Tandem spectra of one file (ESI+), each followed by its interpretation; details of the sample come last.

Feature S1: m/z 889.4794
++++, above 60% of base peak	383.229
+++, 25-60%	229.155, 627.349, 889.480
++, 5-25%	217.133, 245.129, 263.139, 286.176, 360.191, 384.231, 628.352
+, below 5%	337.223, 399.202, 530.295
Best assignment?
[M+H]+ of C46H64N8O10; a weak lead is CCC(C)C(NC(=O)C1CCCN1C(=O)CNC(=O)C1CCCN1C(=O)C(Cc1ccccc1)NC(=O)C1CCCN1C(=O)C(Cc1ccc(O)cc1)NC(=O)C(N)C(C)C)C(=O)O or something close to it. tR 245 s.
Possible structures for C46H64N8O10 [M+H]+ (probability): CCC(C)C(NC(=O)C1CCCN1C(=O)CNC(=O)C1CCCN1C(=O)C(Cc1ccccc1)NC(=O)C1CCCN1C(=O)C(Cc1ccc(O)cc1)NC(=O)C(N)C(C)C)C(=O)O (38%); other (62%)
Peaks: 889.480 C46H65N8O10+ (precursor); 217.133 C13H17N2O+

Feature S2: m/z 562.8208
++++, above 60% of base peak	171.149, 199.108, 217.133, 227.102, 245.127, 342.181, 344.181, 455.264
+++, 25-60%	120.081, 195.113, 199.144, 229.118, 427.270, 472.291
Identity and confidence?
Formula: undetermined. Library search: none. tR 246 s.

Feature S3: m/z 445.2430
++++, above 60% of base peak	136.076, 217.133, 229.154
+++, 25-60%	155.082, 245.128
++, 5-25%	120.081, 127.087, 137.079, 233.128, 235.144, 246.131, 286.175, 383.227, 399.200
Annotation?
Neutral losses: C2H6O to 399.200. Ranked ion formulas (unconfirmed): C23H33N4O5+ (score 0.09, explains 100%). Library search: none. tR 247 s.

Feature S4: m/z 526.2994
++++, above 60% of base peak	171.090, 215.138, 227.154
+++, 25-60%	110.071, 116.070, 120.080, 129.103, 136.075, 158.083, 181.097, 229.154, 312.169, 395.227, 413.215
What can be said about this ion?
Low-mass fragments fit 116.070 C5H10NO2+. Formula: undetermined. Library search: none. tR 248 s.

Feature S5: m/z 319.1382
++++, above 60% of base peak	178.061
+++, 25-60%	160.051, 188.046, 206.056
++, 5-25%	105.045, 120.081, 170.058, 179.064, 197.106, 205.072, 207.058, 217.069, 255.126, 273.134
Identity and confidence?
Likely formula C15H18N4O4 ([M+H]+, ion C15H19N4O4+). A better scan would help confirm this. tR 248 s.
Peaks: 273.134 C14H17N4O2+ loss of CH2O2; 255.126 C14H15N4O+ loss of CH2O2 + H2O; 206.056 C9H8N3O3+ loss of C6H11NO; 205.072 C9H9N4O2+ loss of C6H10O2; 197.106 C13H13N2+ loss of C2H6N2O4; 188.046 C9H6N3O2+ loss of C6H13NO2; 178.061 C8H8N3O2+ loss of C7H11NO2; 160.051 C8H6N3O+ loss of C7H13NO3; 120.081 C8H10N+ loss of C7H9N3O4; 105.045 C6H5N2+

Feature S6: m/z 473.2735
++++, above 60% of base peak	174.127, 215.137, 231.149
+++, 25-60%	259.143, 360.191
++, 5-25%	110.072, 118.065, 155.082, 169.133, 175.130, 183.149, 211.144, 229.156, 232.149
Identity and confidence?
Formula: undetermined. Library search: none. tR 250 s.

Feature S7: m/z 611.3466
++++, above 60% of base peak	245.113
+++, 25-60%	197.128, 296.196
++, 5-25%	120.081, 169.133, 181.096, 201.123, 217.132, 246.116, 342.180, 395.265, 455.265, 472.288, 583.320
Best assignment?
Neutral losses: C2H4 to 583.320. Formula: undetermined. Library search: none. tR 250 s.

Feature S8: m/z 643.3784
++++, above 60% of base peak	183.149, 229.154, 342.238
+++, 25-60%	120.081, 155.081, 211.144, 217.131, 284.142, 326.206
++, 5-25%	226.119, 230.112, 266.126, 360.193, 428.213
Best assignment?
Likely formula C33H50N6O7 ([M+H]+, ion C33H51N6O7+). A better scan would help confirm this. tR 251 s.
Peaks: 230.112 C9H16N3O4+; 229.154 C11H21N2O3+; 226.119 C10H16N3O3+; 211.144 C11H19N2O2+; 183.149 C10H19N2O+; 155.081 C7H11N2O2+; 120.081 C8H10N+

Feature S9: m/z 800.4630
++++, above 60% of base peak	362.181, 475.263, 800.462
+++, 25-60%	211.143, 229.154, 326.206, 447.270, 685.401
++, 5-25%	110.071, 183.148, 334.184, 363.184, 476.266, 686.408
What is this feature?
Likely formula C40H61N7O10 ([M+H]+, ion C40H62N7O10+). A better scan would help confirm this. tR 251 s.
Peaks: 800.462 C40H62N7O10+ (precursor); 229.154 C11H21N2O3+; 211.143 C11H19N2O2+; 183.148 C10H19N2O+; 110.071 C5H8N3+

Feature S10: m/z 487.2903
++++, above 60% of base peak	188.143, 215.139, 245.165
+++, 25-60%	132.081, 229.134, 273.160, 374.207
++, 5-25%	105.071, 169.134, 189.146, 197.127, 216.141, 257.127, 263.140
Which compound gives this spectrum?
Likely formula C26H38N4O5 ([M+H]+, ion C26H39N4O5+). tR 252 s.
Peaks: 374.207 C20H28N3O4+ loss of C6H11NO; 273.160 C16H21N2O2+; 263.140 C14H19N2O3+; 245.165 C15H21N2O+; 229.134 C14H17N2O+; 215.139 C10H19N2O3+; 197.127 C10H17N2O2+; 188.143 C13H18N+; 169.134 C9H17N2O+; 132.081 C9H10N+; 105.071 C8H9+

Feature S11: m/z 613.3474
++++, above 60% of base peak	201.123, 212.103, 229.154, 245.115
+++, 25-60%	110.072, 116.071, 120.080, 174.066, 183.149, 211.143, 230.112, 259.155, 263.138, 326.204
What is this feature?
Low-mass fragments fit 116.071 C5H10NO2+. Formula: undetermined. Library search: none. tR 254 s.

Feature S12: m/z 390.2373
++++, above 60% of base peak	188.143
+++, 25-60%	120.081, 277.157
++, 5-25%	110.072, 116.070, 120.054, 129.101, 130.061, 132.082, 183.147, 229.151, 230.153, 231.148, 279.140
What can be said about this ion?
Ion formula probably C21H32N3O4+. A better scan would help confirm this. tR 255 s.
Peaks: 279.140 C19H19O2+ loss of C2H13N3O2; 231.148 C14H19N2O+ loss of C7H13NO3; 230.153 C15H20NO+ loss of C6H12N2O3; 188.143 C13H18N+; 132.082 C9H10N+; 130.061 C4H8N3O2+; 129.101 C6H13N2O+; 120.081 C8H10N+; 116.070 C5H10NO2+; 110.072 C5H8N3+

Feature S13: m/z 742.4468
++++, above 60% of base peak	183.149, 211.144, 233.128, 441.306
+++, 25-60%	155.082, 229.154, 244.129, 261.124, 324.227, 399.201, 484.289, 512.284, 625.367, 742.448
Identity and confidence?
[M+H]+ of C38H59N7O8; a weak lead is CCC(C)C(NC(=O)C(NC(=O)C1CCCN1C(=O)C(Cc1ccccc1)NC(=O)C1CCCN1C(=O)CN)C(C)CC)C(=O)NC(C(=O)O)C(C)C or something close to it. tR 255 s.
Possible structures for C38H59N7O8 [M+H]+ (probability): CCC(C)C(NC(=O)C(NC(=O)C1CCCN1C(=O)C(Cc1ccccc1)NC(=O)C1CCCN1C(=O)CN)C(C)CC)C(=O)NC(C(=O)O)C(C)C (29%); CCC(C)C(NC(=O)C1CCCN1C(=O)C(Cc1ccccc1)NC(=O)C1CCCN1C(=O)CN)C(=O)NC(CC(C)C)C(=O)NC(C(=O)O)C(C)C (22%); other (49%)
Peaks: 742.448 C38H60N7O8+ (precursor); 261.124 C14H17N2O3+; 233.128 C13H17N2O2+; 229.154 C11H21N2O3+; 211.144 C11H19N2O2+; 183.149 C10H19N2O+; 155.082 C7H11N2O2+

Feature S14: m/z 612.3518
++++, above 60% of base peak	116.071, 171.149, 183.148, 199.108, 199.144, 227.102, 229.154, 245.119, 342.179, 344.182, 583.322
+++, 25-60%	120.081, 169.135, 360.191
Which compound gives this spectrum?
Low-mass fragments fit 116.071 C5H10NO2+. Formula: undetermined. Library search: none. tR 256 s.

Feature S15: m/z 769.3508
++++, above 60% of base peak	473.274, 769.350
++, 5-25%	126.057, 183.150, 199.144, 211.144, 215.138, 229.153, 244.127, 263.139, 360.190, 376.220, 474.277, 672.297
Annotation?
Likely formula C39H50N6O9 ([M+Na]+, ion C39H50N6NaO9+). Another ion of the same compound would help confirm this. tR 257 s.
Peaks: 769.350 C39H50N6NaO9+ (precursor); 183.150 C10H19N2O+

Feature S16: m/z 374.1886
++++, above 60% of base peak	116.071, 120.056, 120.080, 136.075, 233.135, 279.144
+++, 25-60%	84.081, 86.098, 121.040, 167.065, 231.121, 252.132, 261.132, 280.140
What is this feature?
Low-mass fragments fit 116.071 C5H10NO2+, 86.098 C5H12N+, 84.081 C5H10N+. Formula: undetermined. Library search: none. tR 258 s.

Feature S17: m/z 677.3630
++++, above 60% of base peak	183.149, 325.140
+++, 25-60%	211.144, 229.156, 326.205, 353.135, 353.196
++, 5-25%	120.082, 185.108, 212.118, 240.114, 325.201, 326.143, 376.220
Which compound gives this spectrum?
Likely formula C36H48N6O7 ([M+H]+, ion C36H49N6O7+). A better scan would help confirm this. tR 258 s.
Peaks: 240.114 C14H14N3O+; 229.156 C11H21N2O3+; 212.118 C13H14N3+; 211.144 C11H19N2O2+; 185.108 C12H13N2+; 183.149 C10H19N2O+; 120.082 C8H10N+

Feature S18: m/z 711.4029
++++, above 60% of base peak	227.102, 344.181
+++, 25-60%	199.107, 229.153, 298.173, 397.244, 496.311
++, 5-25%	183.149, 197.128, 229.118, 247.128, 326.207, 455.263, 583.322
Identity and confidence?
Formula: undetermined. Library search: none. tR 261 s.

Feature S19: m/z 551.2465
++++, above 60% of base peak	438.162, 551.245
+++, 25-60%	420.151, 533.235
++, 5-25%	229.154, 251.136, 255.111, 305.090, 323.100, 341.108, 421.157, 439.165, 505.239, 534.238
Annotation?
Ion formula probably C27H36N4NaO7+. A better scan would help confirm this. tR 266 s.
Peaks: 551.245 C27H36N4NaO7+ (precursor); 533.235 C27H34N4NaO6+ loss of H2O; 505.239 C26H34N4NaO5+ loss of CH2O2; 420.151 C21H23N3NaO5+ loss of C6H13NO2

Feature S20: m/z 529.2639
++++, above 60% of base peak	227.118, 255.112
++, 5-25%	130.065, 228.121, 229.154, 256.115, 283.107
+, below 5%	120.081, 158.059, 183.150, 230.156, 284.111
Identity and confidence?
Ion formula probably C27H37N4O7+. Another ion of the same compound would help confirm this. tR 267 s.
Peaks: 255.112 C15H15N2O2+; 229.154 C11H21N2O3+; 227.118 C14H15N2O+; 130.065 C9H8N+

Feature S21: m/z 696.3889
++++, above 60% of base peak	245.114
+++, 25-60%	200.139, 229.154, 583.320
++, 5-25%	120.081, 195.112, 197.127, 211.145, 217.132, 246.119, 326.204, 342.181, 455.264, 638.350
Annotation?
Formula: undetermined. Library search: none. tR 267 s.

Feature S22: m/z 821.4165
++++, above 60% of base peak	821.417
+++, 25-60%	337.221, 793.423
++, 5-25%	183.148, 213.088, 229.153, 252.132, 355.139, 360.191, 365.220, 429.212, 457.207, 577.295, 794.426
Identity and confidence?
Likely formula C41H56N8O10 ([M+H]+, ion C41H57N8O10+). tR 268 s.
Peaks: 821.417 C41H57N8O10+ (precursor); 793.423 C40H57N8O9+ loss of CO

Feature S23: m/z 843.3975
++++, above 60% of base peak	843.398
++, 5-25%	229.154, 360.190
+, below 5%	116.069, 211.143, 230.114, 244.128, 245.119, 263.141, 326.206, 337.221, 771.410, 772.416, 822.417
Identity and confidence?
Ion formula probably C41H56N8NaO10+. Another ion of the same compound would help confirm this. tR 270 s.

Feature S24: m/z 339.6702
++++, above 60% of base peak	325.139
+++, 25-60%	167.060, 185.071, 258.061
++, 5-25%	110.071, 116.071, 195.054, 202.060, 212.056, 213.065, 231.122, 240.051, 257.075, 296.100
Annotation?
Low-mass fragments fit 116.071 C5H10NO2+. Formula: undetermined. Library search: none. tR 271 s.

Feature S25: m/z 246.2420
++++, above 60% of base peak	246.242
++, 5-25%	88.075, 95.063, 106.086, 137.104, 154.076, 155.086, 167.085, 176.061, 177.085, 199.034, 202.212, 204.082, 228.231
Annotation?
Ion formula probably C14H32NO2+. tR 276 s.

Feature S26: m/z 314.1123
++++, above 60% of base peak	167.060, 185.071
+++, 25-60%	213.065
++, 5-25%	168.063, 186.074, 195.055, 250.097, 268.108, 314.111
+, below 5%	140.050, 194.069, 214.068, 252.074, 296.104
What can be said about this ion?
[M+H]+ of C16H15N3O4; best candidate, uncertain: CC(O)C(NC(=O)c1cc2c(cn1)[nH]c1ccccc12)C(=O)O. tR 277 s.
Possible structures for C16H15N3O4 [M+H]+ (probability): CC(O)C(NC(=O)c1cc2c(cn1)[nH]c1ccccc12)C(=O)O (61%); CC(O)C(NC(=O)c1nccc2c1[nH]c1ccccc12)C(=O)O (in silico) (4%); other (35%)
Peaks: 268.108 C15H14N3O2+ loss of CH2O2; 250.097 C15H12N3O+ loss of CH2O2 + H2O; 213.065 C12H9N2O2+ loss of C4H7NO2; 195.055 C12H7N2O+ loss of C4H9NO3; 185.071 C11H9N2O+ loss of C5H7NO3; 167.060 C11H7N2+ loss of C5H9NO4; 140.050 C10H6N+ loss of C6H10N2O4

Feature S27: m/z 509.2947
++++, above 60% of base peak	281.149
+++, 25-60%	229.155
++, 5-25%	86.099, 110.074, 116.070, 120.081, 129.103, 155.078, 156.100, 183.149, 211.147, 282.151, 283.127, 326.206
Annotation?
Likely formula C25H40N4O7 ([M+H]+, ion C25H41N4O7+). A better scan would help confirm this. tR 278 s.
Peaks: 326.206 C16H28N3O4+ loss of C9H13NO3; 229.155 C11H21N2O3+; 183.149 C10H19N2O+; 129.103 C6H13N2O+; 120.081 C8H10N+; 116.070 C5H10NO2+

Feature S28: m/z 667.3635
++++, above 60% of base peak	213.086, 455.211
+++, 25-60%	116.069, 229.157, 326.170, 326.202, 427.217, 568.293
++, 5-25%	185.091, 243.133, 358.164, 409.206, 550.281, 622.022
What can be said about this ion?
Ion formula probably C34H48N7O7+. The selected precursor is its M+1 isotope peak. tR 278 s.

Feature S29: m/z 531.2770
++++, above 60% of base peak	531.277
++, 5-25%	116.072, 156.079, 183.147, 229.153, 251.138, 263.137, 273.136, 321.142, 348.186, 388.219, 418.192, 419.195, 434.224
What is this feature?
Likely formula C25H40N4O7 ([M+Na]+, ion C25H40N4NaO7+). A better scan would help confirm this. tR 278 s.
Peaks: 531.277 C25H40N4NaO7+ (precursor); 434.224 C20H33N3NaO6+ loss of C5H7NO; 418.192 C19H29N3NaO6+ loss of C6H11NO; 183.147 C8H20N2NaO+; 156.079 C9H11NNa+; 116.072 C5H10NO2+

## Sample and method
Source given for the study: environmental samples
Acquired on: maXis
Study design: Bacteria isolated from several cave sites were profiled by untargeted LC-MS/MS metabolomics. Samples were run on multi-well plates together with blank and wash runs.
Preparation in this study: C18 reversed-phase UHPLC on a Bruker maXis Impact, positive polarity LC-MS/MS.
Setting: cave
Material: bacterial isolate
Project: Cave Bacteria Metabolic Profiling
Tags: Cave Bacteria
MassIVE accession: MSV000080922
